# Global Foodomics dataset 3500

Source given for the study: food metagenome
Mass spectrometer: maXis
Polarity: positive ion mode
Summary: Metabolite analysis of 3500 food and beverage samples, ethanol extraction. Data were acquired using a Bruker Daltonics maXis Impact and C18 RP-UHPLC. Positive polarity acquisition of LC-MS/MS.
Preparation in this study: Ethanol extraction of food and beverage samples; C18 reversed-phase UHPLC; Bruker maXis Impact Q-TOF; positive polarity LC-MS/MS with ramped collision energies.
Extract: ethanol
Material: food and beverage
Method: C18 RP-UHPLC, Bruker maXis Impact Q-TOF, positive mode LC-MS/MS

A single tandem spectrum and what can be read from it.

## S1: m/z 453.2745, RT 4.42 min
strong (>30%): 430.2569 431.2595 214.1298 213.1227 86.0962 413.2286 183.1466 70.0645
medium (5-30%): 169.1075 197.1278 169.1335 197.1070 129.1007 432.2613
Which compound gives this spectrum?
Fragments with one fitting formula: 169.1075 C7H13N4O+, 86.0962 C5H12N+, 70.0645 C4H8N+.
